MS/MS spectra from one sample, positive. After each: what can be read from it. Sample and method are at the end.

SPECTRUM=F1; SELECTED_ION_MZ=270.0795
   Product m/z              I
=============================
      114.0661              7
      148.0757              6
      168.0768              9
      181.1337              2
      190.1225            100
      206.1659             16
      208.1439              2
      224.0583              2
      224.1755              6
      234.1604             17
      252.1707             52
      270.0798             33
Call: Losses from the precursor: SO3 to 190.1225. By mass alone: 114.0661 C4H8N3O+. No formula scored well. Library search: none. RT = 2.5 min

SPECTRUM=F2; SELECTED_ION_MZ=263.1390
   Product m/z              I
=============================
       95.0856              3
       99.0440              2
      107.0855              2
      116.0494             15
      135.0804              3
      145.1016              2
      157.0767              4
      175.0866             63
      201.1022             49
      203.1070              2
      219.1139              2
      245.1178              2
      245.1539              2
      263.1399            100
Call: Likely formula C14H18N2O3 ([M+H]+, ion C14H19N2O3+). RT = 2.9 min.
Structure candidates for C14H18N2O3 [M+H]+, most likely first: 3-[2-(2-hydroxyethoxy)ethyl]-6,8-dimethylquinazolin-4-one, Cc1cc(C)c2ncn(CCOCCO)c(=O)c2c1: 0.29; something else: 0.71

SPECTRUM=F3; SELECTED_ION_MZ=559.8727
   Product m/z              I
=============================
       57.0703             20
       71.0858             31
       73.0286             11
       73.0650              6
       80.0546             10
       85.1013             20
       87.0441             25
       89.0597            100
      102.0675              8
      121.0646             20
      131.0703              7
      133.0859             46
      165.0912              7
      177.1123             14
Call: By mass alone: 133.0859 C6H13O3+, 89.0597 C4H9O2+, 87.0441 C4H7O2+, 71.0858 C5H11+, 57.0703 C4H9+. No formula scored well. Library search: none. RT = 6.8 min

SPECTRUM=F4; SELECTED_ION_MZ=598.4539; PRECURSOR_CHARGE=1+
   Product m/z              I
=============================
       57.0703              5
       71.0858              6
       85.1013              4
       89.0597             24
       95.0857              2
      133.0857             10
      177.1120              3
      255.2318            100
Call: Likely CCCCCCCCCCCCCC(=O)OCCOCCOCCOCCOCCOCCOCCOCCO or a close isomer (C30H60O10, [M+NH4]+). RT = 7.5 min.
Structure candidates for C30H60O10 [M+NH4]+, most likely first: CCCCCCCCCCCCCC(=O)OCCOCCOCCOCCOCCOCCOCCOCCO: 0.75; something else: 0.25

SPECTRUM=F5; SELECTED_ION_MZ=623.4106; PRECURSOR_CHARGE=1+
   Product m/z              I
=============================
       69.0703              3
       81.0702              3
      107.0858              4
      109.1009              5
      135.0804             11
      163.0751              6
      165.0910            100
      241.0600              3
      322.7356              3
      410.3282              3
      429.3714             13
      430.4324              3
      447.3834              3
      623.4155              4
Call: By mass alone: 165.0910 C10H13O2+, 135.0804 C9H11O+. Ranked ion formulas (unconfirmed): C30H59N2O11+ (score 0.27, explains 84%); C42H55O4+ (score 0.18, explains 76%). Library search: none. RT = 8.6 min

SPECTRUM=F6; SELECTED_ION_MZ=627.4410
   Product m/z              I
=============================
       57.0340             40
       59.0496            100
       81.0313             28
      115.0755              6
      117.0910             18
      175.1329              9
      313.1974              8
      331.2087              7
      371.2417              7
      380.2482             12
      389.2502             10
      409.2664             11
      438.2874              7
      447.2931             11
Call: By mass alone: 117.0910 C6H13O2+, 115.0755 C6H11O2+, 59.0496 C3H7O+, 57.0340 C3H5O+. No formula scored well. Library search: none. RT = 10.5 min

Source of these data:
Source given for the study: environmental samples
MS platform: Q Exactive
Sample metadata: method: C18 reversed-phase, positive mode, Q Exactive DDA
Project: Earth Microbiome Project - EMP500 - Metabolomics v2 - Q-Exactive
